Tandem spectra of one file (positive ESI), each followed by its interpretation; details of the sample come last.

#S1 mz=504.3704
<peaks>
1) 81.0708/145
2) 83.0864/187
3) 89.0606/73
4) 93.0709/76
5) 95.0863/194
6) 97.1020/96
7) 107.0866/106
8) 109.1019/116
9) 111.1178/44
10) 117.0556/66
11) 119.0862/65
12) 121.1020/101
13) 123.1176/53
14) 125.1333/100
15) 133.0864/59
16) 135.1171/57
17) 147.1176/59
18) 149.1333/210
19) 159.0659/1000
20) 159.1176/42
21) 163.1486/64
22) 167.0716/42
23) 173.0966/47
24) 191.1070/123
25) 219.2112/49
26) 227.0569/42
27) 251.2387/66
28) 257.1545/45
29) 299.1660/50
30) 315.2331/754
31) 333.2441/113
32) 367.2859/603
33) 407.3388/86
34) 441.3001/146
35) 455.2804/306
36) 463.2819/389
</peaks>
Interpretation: Tentative composition C30H50NO5+. Confidence 0.90. Elutes at 7.9 min.
Possible structures for C30H46O5 [M+NH4]+ (probability): actinidic acid, C=C1CCC2(C(=O)O)CCC3(C)C(=CCC4C5(C)CC(O)C(O)C(C)(CO)C5CCC43C)C2C1C 0.04; CC1(CO)CCC2(C(=O)O)CCC3(C)C(=CCC4C5(C)CCC(O)C(C)(C=O)C5CCC43C)C2C1 0.04; COC(=O)C(=O)CC(C)C1CCC2(C)C3CCC4C(C)(C)C(OC(C)=O)CCC45CC35CCC12C 0.03; something else 0.89
Peaks: 367.2859 C22H39O4+; 333.2441 C21H33O3+; 315.2331 C21H31O2+; 257.1545 C17H21O2+; 251.2387 C17H31O+; 219.2112 C16H27+; 191.1070 C12H15O2+; 173.0966 C12H13O+; 167.0716 C9H11O3+; 163.1486 C12H19+; 159.1176 C12H15+; 159.0659 C7H11O4+; 149.1333 C11H17+; 147.1176 C11H15+; 135.1171 C10H15+; 125.1333 C9H17+; 123.1176 C9H15+; 121.1020 C9H13+; 119.0862 C9H11+; 117.0556 C5H9O3+; 111.1178 C8H15+; 109.1019 C8H13+; 107.0866 C8H11+; 97.1020 C7H13+; 95.0863 C7H11+; 93.0709 C7H9+; 83.0864 C6H11+; 81.0708 C6H9+

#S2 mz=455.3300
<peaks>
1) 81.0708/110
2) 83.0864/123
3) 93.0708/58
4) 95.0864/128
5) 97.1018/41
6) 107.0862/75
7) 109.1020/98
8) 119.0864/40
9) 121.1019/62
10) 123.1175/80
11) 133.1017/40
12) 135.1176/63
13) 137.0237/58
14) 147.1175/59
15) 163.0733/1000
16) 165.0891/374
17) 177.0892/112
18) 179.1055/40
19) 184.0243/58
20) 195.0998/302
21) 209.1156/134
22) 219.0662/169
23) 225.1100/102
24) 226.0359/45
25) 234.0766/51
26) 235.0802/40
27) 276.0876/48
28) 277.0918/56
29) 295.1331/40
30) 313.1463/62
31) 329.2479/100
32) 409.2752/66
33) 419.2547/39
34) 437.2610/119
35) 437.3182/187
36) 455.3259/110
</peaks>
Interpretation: Fragments with one fitting formula: 147.1175 C11H15+, 135.1176 C10H15+, 123.1175 C9H15+, 121.1019 C9H13+, 109.1020 C8H13+, 107.0862 C8H11+, 95.0864 C7H11+, 93.0708 C7H9+, 83.0864 C6H11+, 81.0708 C6H9+. Elutes at 7.8 min.

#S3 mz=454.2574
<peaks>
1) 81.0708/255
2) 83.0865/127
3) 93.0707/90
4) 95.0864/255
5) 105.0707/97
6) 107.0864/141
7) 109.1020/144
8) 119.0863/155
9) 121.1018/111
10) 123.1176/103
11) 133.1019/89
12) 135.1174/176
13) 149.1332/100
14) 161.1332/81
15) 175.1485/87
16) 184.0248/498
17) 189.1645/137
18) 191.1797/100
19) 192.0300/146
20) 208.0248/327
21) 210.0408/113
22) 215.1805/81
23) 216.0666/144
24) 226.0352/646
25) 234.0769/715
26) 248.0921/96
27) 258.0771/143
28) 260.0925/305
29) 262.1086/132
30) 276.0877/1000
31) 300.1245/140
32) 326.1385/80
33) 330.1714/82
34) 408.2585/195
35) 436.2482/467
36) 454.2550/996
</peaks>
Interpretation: Precursor loses H2O to 436.2482. Fragments with one fitting formula: 161.1332 C12H17+, 149.1332 C11H17+, 135.1174 C10H15+, 133.1019 C10H13+, 123.1176 C9H15+, 121.1018 C9H13+, 119.0863 C9H11+, 109.1020 C8H13+, 107.0864 C8H11+, 105.0707 C8H9+, 95.0864 C7H11+, 93.0707 C7H9+, 83.0865 C6H11+, 81.0708 C6H9+. Elutes at 7.9 min.

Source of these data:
Species: Epicoccum nigrum
Mass spectrometer: Q Exactive
Preparation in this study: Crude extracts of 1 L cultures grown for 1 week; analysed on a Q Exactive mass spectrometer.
Time: 1 week
Setting: dark
Material: crude extract of culture
Strain: cf0051
Title: Florida Citrus Strains crude extracts - 02212020
